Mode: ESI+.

Scan(spectrum_id=1, selected_ion_mz=542.3529, charge_state="1+", peak_list={89.0602: (12, "C4H9O2+"), 97.1018: (5, "C7H13+"), 99.0445: (6, "C5H7O2+"), 125.0964: (7, "C8H13O+"), 133.0861: 9, 215.1277: (100, "C11H19O4+"), 259.1537: (17, "C13H23O5+"), 303.1803: 16, 347.2058: 8, 479.2851: (14, "C23H43O10+ (C2H9NO lost)"), 542.3467: 10})
ID: Ion C25H52NO11+, likely [M+NH4]+ of C25H48O11; structure open. Retention 394 s.

Scan(spectrum_id=2, selected_ion_mz=292.2269, charge_state="1+", peak_list={91.0547: (31, "C7H7+"), 107.0861: (1, "C8H11+ (C10H19NO2 lost)"), 119.0854: (1, "C9H11+ (C9H19NO2 lost)"), 123.0807: 1, 200.1645: (16, "C11H22NO2+ (C7H8 lost)"), 246.1498: 2, 274.1458: 3, 274.1827: 1, 292.2269: (100, "C18H30NO2+ (precursor)")})
ID: Ion C18H30NO2+, likely [M]+ of C18H30NO2; structure open. Retention 343 s.
Ranked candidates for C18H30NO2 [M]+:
- C[N+](C)(CCCCCCCCC(=O)O)Cc1ccccc1 (in silico): 0.21
- not listed: 0.79

Scan(spectrum_id=3, selected_ion_mz=347.2061, charge_state="1+", peak_list={79.0548: (11, "C6H7+"), 81.0705: (11, "C6H9+"), 93.0703: (12, "C7H9+"), 95.0859: (7, "C7H11+"), 97.0653: (7, "C6H9O+"), 97.1016: (16, "C7H13+"), 99.0445: (33, "C5H7O2+"), 101.0601: (20, "C5H9O2+"), 105.0702: (11, "C8H9+"), 107.0859: (13, "C8H11+"), 109.1015: (7, "C8H13+"), 119.0858: (8, "C9H11+"), 125.0962: (18, "C8H13O+"), 129.0548: (10, "C6H9O3+"), 131.0856: (8, "C10H11+"), 133.1012: 10, 135.0805: (10, "C9H11O+"), 135.1168: (7, "C10H15+"), 157.1011: (7, "C12H13+ (C5H18O7 lost)"), 197.1170: (17, "C11H17O3+ (C6H14O4 lost)"), 215.1276: (100, "C11H19O4+ (C6H12O3 lost)"), 259.1537: (30, "C13H23O5+ (C4H8O2 lost)"), 261.1640: 8, 283.1685: 8, 303.1813: (9, "C15H27O6+ (C2H4O lost)"), 329.1378: 8, 329.1742: 9, 329.2109: 7})
ID: Tentatively 1,4,7,10,13-pentaoxacyclodocosane-14,22-dione, O=C1CCCCCCCC(=O)OCCOCCOCCOCCO1 or a related isomer (C17H30O7, [M+H]+). Retention 371 s.
Ranked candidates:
- 1,4,7,10,13-pentaoxacyclodocosane-14,22-dione, O=C1CCCCCCCC(=O)OCCOCCOCCOCCO1 as [M+H]+: 0.27
- bis[2-(2-hydroxyethoxy)ethyl] nonanedioate, O=C(CCCCCCCC(=O)OCCOCCO)OCCOCCO as [M+H-H2O]+: 0.06
- not listed: 0.67

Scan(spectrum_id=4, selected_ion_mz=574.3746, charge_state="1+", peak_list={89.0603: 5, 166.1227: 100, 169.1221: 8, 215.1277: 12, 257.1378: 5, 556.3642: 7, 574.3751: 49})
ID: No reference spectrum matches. Formula candidates: C33H52NO7+, score 0.76. Assuming C33H52NO7+: assigned ions: 556.3642 C33H50NO6+, 215.1277 C11H19O4+, 169.1221 C10H17O2+, 166.1227 C10H16NO+. Retention 394 s.

Scan(spectrum_id=5, selected_ion_mz=544.3325, charge_state="1+", peak_list={83.0861: (7, "C6H11+"), 89.0602: (13, "C4H9O2+"), 133.0859: 8, 183.1016: (6, "C10H15O3+"), 201.1120: (100, "C10H17O4+"), 245.1382: (19, "C12H21O5+"), 289.1643: (13, "C14H25O6+"), 333.1905: 6, 509.2953: (5, "C24H45O11+ (H2O + NH3 lost)")})
ID: Tentatively O=C(CCCCCCC(=O)OCCOCCOCCOCCO)OCCOCCOCCOCCO (C24H46O12, [M+NH4]+). Class: Fatty Acyls. Retention 365 s.
Ranked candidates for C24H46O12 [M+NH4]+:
- O=C(CCCCCCC(=O)OCCOCCOCCOCCO)OCCOCCOCCOCCO: 0.62
- not listed: 0.38

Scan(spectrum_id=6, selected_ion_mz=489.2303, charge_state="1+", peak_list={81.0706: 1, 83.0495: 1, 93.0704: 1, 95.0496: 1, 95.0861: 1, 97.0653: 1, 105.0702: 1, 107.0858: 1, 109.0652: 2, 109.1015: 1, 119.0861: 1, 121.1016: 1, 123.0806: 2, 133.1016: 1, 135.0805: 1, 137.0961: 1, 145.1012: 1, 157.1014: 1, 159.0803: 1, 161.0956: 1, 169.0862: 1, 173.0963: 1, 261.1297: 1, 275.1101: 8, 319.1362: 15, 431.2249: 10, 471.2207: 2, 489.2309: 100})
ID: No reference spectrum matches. Formula candidates: C27H37O6S+, score 0.54; C21H38NaO11+, score 0.45. Assuming C27H37O6S+: fragments: 471.2207 C27H35O5S+, 431.2249 C25H35O4S+, 319.1362 C18H23O3S+, 275.1101 C16H19O2S+, 173.0963 C12H13O+, 169.0862 C9H13O3+, 161.0956 C11H13O+, 159.0803 C11H11O+, 157.1014 C12H13+, 145.1012 C11H13+, 137.0961 C9H13O+, 135.0805 C9H11O+, 119.0861 C9H11+, 109.1015 C8H13+, 109.0652 C7H9O+, 107.0858 C8H11+, 105.0702 C8H9+, 97.0653 C6H9O+, 95.0861 C7H11+, 95.0496 C6H7O+, 93.0704 C7H9+, 83.0495 C5H7O+, 81.0706 C6H9+. Mass differences fit H2O to 471.2207. Retention 396 s.

Scan(spectrum_id=7, selected_ion_mz=249.1094, charge_state="1+", peak_list={93.0705: (3, "C7H9+ (C5H9NaO4 lost)"), 95.0496: (5, "C6H7O+ (C6H11NaO3 lost)"), 95.0860: (3, "C7H11+ (C5H7NaO4 lost)"), 99.0444: (3, "C5H7O2+ (C7H11NaO2 lost)"), 105.0703: (3, "C8H9+ (C4H9NaO4 lost)"), 107.0858: (4, "C8H11+ (C4H7NaO4 lost)"), 109.0651: (4, "C7H9O+ (C5H9NaO3 lost)"), 111.0445: (3, "C6H7O2+ (C6H11NaO2 lost)"), 119.0858: (5, "C9H11+ (C3H7NaO4 lost)"), 133.1013: 4, 145.1012: (4, "C11H13+ (CH5NaO4 lost)"), 157.1013: (3, "C12H13+ (H5NaO4 lost)"), 159.1169: 4, 161.0951: 8, 161.1323: 3, 171.1167: 3, 173.0962: (3, "C12H13O+ (H5NaO3 lost)"), 175.1118: (4, "C12H15O+ (H3NaO3 lost)"), 185.1323: 4, 189.0905: (3, "C12H13O2+ (H5NaO2 lost)"), 189.1273: 6, 191.0680: (19, "C9H12NaO3+ (C3H6O lost)"), 203.1056: (8, "C11H16NaO2+ (CH2O2 lost)"), 203.1429: 6, 213.1275: 3, 231.1000: (6, "C12H16NaO3+ (H2O lost)"), 231.1371: 10, 249.1096: (100, "C12H18NaO4+ (precursor)")})
ID: Ion C12H18NaO4+, likely [M+Na]+ of C12H18O4; structure open. This ion alone may not settle the call. Retention 360 s.

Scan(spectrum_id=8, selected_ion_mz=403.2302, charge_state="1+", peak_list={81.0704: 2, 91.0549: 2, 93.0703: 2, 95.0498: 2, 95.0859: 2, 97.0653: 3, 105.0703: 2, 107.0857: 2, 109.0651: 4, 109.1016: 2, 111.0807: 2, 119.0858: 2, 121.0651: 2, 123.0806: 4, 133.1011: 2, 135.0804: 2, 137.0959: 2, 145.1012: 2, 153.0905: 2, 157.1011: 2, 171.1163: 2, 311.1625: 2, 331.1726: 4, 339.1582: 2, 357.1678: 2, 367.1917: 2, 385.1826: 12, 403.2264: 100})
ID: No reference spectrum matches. Formula: undetermined. Low-mass fragments fit 157.1011 C12H13+, 145.1012 C11H13+, 137.0959 C9H13O+, 135.0804 C9H11O+, 121.0651 C8H9O+, 119.0858 C9H11+, 111.0807 C7H11O+, 109.1016 C8H13+, 109.0651 C7H9O+, 107.0857 C8H11+, 105.0703 C8H9+, 97.0653 C6H9O+, 95.0859 C7H11+, 95.0498 C6H7O+, 93.0703 C7H9+, 91.0549 C7H7+, 81.0704 C6H9+. Retention 363 s.

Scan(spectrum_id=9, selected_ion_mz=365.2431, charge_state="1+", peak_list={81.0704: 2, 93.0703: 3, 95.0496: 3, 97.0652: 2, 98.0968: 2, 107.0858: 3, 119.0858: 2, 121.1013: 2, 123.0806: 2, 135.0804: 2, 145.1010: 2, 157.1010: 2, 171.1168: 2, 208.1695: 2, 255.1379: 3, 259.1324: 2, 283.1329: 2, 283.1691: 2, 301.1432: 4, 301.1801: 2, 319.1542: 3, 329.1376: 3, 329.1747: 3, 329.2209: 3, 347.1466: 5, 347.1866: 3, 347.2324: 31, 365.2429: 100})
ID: Tentative composition C20H33N2O4+. Retention 337 s.

Scan(spectrum_id=10, selected_ion_mz=303.1799, charge_state="1+", peak_list={79.0548: (7, "C6H7+"), 81.0704: (5, "C6H9+"), 83.0861: (5, "C6H11+"), 93.0704: (5, "C7H9+"), 97.1016: (15, "C7H13+"), 99.0445: (28, "C5H7O2+"), 107.0859: (10, "C8H11+ (C7H16O6 lost)"), 109.1015: (5, "C8H13+ (C7H14O6 lost)"), 125.0963: (17, "C8H13O+ (C7H14O5 lost)"), 135.0805: (15, "C9H11O+ (C6H16O5 lost)"), 136.0839: 8, 197.1171: (22, "C11H17O3+ (C4H10O3 lost)"), 215.1277: (100, "C11H19O4+ (C4H8O2 lost)"), 257.1535: 5, 259.1538: (21, "C13H23O5+ (C2H4O lost)"), 285.1488: 7, 303.1786: (36, "C15H27O6+ (precursor)")})
ID: Ion C15H27O6+, likely [M+H]+ of C15H26O6; structure open. Retention 361 s.
Ranked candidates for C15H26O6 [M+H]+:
- O=C1CCCCCCCC(=O)OCCOCCOCCO1 (in silico): 0.17
- not listed: 0.83

Scan(spectrum_id=11, selected_ion_mz=307.2111, charge_state="1+", peak_list={81.0704: (30, "C6H9+"), 89.0602: (23, "C4H9O2+"), 93.0704: (29, "C7H9+"), 95.0859: (22, "C7H11+"), 97.0652: (19, "C6H9O+"), 107.0859: (16, "C8H11+"), 109.0650: (16, "C7H9O+ (C8H22O5 lost)"), 119.0859: (17, "C9H11+ (C6H20O6 lost)"), 121.1013: 47, 123.0806: 17, 133.1013: 15, 139.1117: (62, "C9H15O+ (C6H16O5 lost)"), 145.1012: (17, "C11H13+ (C4H18O6 lost)"), 151.0755: (14, "C9H11O2+ (C6H20O4 lost)"), 159.1166: (16, "C12H15+ (C3H16O6 lost)"), 161.0961: (13, "C11H13O+ (C4H18O5 lost)"), 173.1322: (13, "C13H17+ (C2H14O6 lost)"), 183.1379: 100, 187.1115: 14, 201.1275: 17, 201.1485: (18, "C11H21O3+ (C4H10O3 lost)"), 243.1375: 24, 261.1486: 24, 271.1329: 13, 271.1693: 17, 289.1429: 38, 289.1777: 17, 289.2012: (32, "C15H29O5+ (H2O lost)")})
ID: Ion C15H31O6+, likely [M+H]+ of C15H30O6; structure open. Class: Fatty Acyls. Retention 386 s.
Ranked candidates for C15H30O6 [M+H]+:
- O=C(CCCCCCCCO)OCCOCCOCCO (in silico): 0.10
- not listed: 0.90

Scan(spectrum_id=12, selected_ion_mz=289.2006, charge_state="1+", peak_list={79.0548: (17, "C6H7+"), 81.0704: (31, "C6H9+"), 83.0496: (12, "C5H7O+"), 89.0603: (16, "C4H9O2+"), 93.0703: (40, "C7H9+ (C8H20O5 lost)"), 95.0860: (28, "C7H11+ (C8H18O5 lost)"), 97.0652: (25, "C6H9O+ (C9H20O4 lost)"), 99.0444: (21, "C5H7O2+ (C10H22O3 lost)"), 105.0702: (12, "C8H9+ (C7H20O5 lost)"), 109.0650: (14, "C7H9O+ (C8H20O4 lost)"), 119.0855: (15, "C9H11+ (C6H18O5 lost)"), 121.1013: 47, 139.1118: (51, "C9H15O+ (C6H14O4 lost)"), 145.1011: (12, "C11H13+ (C4H16O5 lost)"), 157.1012: (12, "C12H13+ (C3H16O5 lost)"), 171.1167: (13, "C13H15+ (C2H14O5 lost)"), 173.0963: (12, "C12H13O+ (C3H16O4 lost)"), 183.1379: (100, "C11H19O2+ (C4H10O3 lost)"), 187.1116: (12, "C13H15O+ (C2H14O4 lost)"), 201.1488: (15, "C11H21O3+ (C4H8O2 lost)"), 208.1412: 13, 229.1217: 12, 229.1580: 12, 236.1360: 19, 243.1372: 19, 254.1467: 32, 271.1335: 16, 271.1698: 27})
ID: Tentative composition C15H29O5+. Retention 386 s.
Ranked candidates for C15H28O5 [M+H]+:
- C=CCCCCCCC(=O)OCCOCCOCCO (in silico): 0.12
- not listed: 0.88

Scan(spectrum_id=13, selected_ion_mz=324.2378, charge_state="1+", peak_list={79.0548: (7, "C6H7+"), 81.0705: (18, "C6H9+"), 83.0496: (4, "C5H7O+"), 89.0602: (24, "C4H9O2+"), 93.0704: (19, "C7H9+"), 95.0860: (10, "C7H11+"), 97.0652: (10, "C6H9O+"), 97.1015: (6, "C7H13+"), 99.0444: (5, "C5H7O2+"), 111.1171: (5, "C8H15+"), 115.0756: (5, "C6H11O2+"), 121.1014: 36, 133.0860: 11, 139.1118: (70, "C9H15O+ (C6H19NO5 lost)"), 151.0965: (9, "C6H15O4+ (C9H19NO2 lost)"), 157.1223: (7, "C9H17O2+ (C6H17NO4 lost)"), 183.1379: 100, 201.1483: 25, 243.1381: 6, 245.1752: (6, "C13H25O4+ (C2H9NO2 lost)"), 261.1485: 7, 271.1332: 5, 271.1692: 5, 289.1439: 13, 289.2011: (93, "C15H29O5+ (H2O + NH3 lost)"), 306.1740: 5, 307.1546: 14})
ID: Ion C15H34NO6+, likely [M+NH4]+ of C15H30O6; structure open. Retention 386 s.
Ranked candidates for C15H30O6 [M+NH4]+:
- O=C(CCCCCCCCO)OCCOCCOCCO (in silico): 0.07
- O=C(O)CCCCCCCCOCCOCCOCCO (in silico): 0.03
- not listed: 0.90

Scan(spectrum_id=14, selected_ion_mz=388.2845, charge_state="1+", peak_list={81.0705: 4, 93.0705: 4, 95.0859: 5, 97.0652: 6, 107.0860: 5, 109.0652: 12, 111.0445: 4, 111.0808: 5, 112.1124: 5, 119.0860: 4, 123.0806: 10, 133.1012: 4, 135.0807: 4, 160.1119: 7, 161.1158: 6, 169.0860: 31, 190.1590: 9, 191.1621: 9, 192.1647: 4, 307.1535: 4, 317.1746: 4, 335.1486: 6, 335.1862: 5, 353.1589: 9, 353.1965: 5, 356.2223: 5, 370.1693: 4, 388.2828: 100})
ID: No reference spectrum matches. Formula candidates: C24H38NO3+, score 0.66. If right, neutral C24H37NO3, [M+H]+. Assuming C24H38NO3+: main product ions: 190.1590 C13H20N+, 169.0860 C9H13O3+, 160.1119 C11H14N+, 135.0807 C9H11O+, 119.0860 C9H11+, 112.1124 C7H14N+, 111.0808 C7H11O+, 111.0445 C6H7O2+, 109.0652 C7H9O+, 107.0860 C8H11+, 97.0652 C6H9O+, 95.0859 C7H11+, 93.0705 C7H9+, 81.0705 C6H9+. Retention 346 s.

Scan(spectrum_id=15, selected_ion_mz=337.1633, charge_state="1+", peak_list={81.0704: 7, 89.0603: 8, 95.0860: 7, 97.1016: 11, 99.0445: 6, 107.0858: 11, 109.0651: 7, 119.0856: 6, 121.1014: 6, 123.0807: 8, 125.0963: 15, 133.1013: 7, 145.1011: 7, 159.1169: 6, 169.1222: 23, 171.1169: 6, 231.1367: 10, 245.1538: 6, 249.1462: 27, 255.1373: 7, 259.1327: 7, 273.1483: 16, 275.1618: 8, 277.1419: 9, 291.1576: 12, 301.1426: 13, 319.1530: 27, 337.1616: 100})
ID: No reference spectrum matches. Formula: undetermined. Mass differences fit H2O to 319.1530, 2 H2O to 301.1426, CH2O2 to 291.1576, CH2O2 + H2O to 273.1483. Low-mass fragments fit 171.1169 C13H15+, 169.1222 C10H17O2+, 159.1169 C12H15+, 145.1011 C11H13+, 125.0963 C8H13O+, 119.0856 C9H11+, 109.0651 C7H9O+, 107.0858 C8H11+, 99.0445 C5H7O2+, 97.1016 C7H13+, 95.0860 C7H11+, 89.0603 C4H9O2+, 81.0704 C6H9+. Commonly read as 89.0603 (polyethylene glycol unit), though other structures fit. Retention 351 s.

Scan(spectrum_id=16, selected_ion_mz=706.4214, charge_state="1+", peak_list={87.0446: (7, "C4H7O2+"), 89.0603: (43, "C4H9O2+"), 125.0600: (9, "C7H9O2+"), 133.0860: 25, 143.0703: (12, "C7H11O3+"), 169.0860: (24, "C9H13O3+"), 177.1123: (6, "C8H17O4+"), 187.0965: (100, "C9H15O4+"), 201.1122: (12, "C10H17O4+"), 231.1226: (19, "C11H19O5+"), 275.1487: (16, "C13H23O6+"), 319.1749: (10, "C15H27O7+")})
ID: Ion C31H64NO16+, likely [M+NH4]+ of C31H60O16; structure open. Retention 362 s.
Ranked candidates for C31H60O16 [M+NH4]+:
- O=C(O)CCCCCC(=O)OCCOCCOCCOCCOCCOCCOCCOCCOCCOCCOCCOCCO (in silico): 0.12
- O=C(CCCCCC(=O)OCCOCCOCCOCCOCCOCCO)OCCOCCOCCOCCOCCOCCO (in silico): 0.04
- not listed: 0.84

Scan(spectrum_id=17, selected_ion_mz=259.1537, charge_state="1+", peak_list={79.0548: (8, "C6H7+ (C7H16O5 lost)"), 81.0704: (5, "C6H9+ (C7H14O5 lost)"), 83.0861: (7, "C6H11+ (C7H12O5 lost)"), 97.1016: (24, "C7H13+ (C6H10O5 lost)"), 99.0444: (8, "C5H7O2+ (C8H16O3 lost)"), 107.0859: (10, "C8H11+ (C5H12O5 lost)"), 109.1015: (4, "C8H13+ (C5H10O5 lost)"), 125.0962: (22, "C8H13O+ (C5H10O4 lost)"), 135.0803: (4, "C9H11O+ (C4H12O4 lost)"), 197.1171: (9, "C11H17O3+ (C2H6O2 lost)"), 215.1277: (100, "C11H19O4+ (C2H4O lost)"), 259.1539: (98, "C13H23O5+ (precursor)")})
ID: Tentatively 1,4,7-trioxacyclohexadecane-8,16-dione, O=C1CCCCCCCC(=O)OCCOCCO1 (C13H22O5, [M+H]+). Retention 346 s.
Ranked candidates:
- 1,4,7-trioxacyclohexadecane-8,16-dione, O=C1CCCCCCCC(=O)OCCOCCO1 as [M+H]+: 0.55
- 9-[2-(2-hydroxyethoxy)ethoxy]-9-oxononanoic acid, O=C(O)CCCCCCCC(=O)OCCOCCO as [M+H-H2O]+: 0.05
- bis(2-hydroxyethyl) nonanedioate, O=C(CCCCCCCC(=O)OCCO)OCCO as [M+H-H2O]+: 0.04
- not listed: 0.36

Scan(spectrum_id=18, selected_ion_mz=764.4630, charge_state="1+", peak_list={83.0861: (7, "C6H11+"), 87.0446: (5, "C4H7O2+"), 89.0602: (31, "C4H9O2+"), 111.0807: (4, "C7H11O+"), 133.0860: 20, 183.1017: (7, "C10H15O3+"), 201.1121: (100, "C10H17O4+"), 215.1277: (9, "C11H19O4+"), 245.1383: (21, "C12H21O5+"), 289.1645: (14, "C14H25O6+"), 333.1903: 6})
ID: Ion C34H70NO17+, likely [M+NH4]+ of C34H66O17; structure open. Retention 393 s.
Ranked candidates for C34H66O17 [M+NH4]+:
- O=C(O)CCCCCCC(=O)OCCOCCOCCOCCOCCOCCOCCOCCOCCOCCOCCOCCOCCO (in silico): 0.15
- not listed: 0.85

Scan(spectrum_id=19, selected_ion_mz=299.1615, charge_state="1+", peak_list={81.0705: (12, "C6H9+"), 83.0861: (40, "C6H11+"), 93.0704: (13, "C7H9+"), 95.0497: (11, "C6H7O+"), 95.0860: (14, "C7H11+"), 97.0653: (16, "C6H9O+"), 98.9846: (22, "H4O4P+"), 101.0965: (37, "C6H13O+ (C6H15O5P lost)"), 107.0859: (19, "C8H11+ (C4H17O6P lost)"), 109.0652: (16, "C7H9O+ (C5H19O5P lost)"), 109.1016: (12, "C8H13+ (C4H15O6P lost)"), 111.0808: (26, "C7H11O+ (C5H17O5P lost)"), 113.0600: (29, "C6H9O2+ (C6H19O4P lost)"), 119.0858: (13, "C9H11+ (C3H17O6P lost)"), 121.1013: 13, 123.0806: 30, 125.0963: (15, "C8H13O+ (C4H15O5P lost)"), 133.1012: 11, 135.0806: (13, "C9H11O+ (C3H17O5P lost)"), 137.0960: (11, "C9H13O+ (C3H15O5P lost)"), 143.0105: (19, "C2H8O5P+ (C10H20O lost)"), 147.1170: (10, "C11H15+ (CH13O6P lost)"), 153.0908: (16, "C9H13O2+ (C3H15O4P lost)"), 159.1165: (10, "C12H15+ (H13O6P lost)"), 175.1116: 11, 199.0730: (100, "C6H16O5P+ (C6H12O lost)"), 245.1535: 17, 263.1646: 18})
ID: Tentatively Bis(2-butoxyethyl) hydrogen phosphate, CCCCOCCOP(=O)(O)OCCOCCCC (C12H27O6P, [M+H]+). Class: Organic phosphoric acids and derivatives. Retention 366 s.
Ranked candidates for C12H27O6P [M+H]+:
- Bis(2-butoxyethyl) hydrogen phosphate, CCCCOCCOP(=O)(O)OCCOCCCC: 0.58
- not listed: 0.42

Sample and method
Source given for the study: environmental samples
Instrument: Q Exactive
Setting: coastal seawater pier
Treatment: xenobiotic mix spike
Storage ph: 7
Material: seawater extracted on PPL resin
Time: 20 h
Dose: 1 ng
Study: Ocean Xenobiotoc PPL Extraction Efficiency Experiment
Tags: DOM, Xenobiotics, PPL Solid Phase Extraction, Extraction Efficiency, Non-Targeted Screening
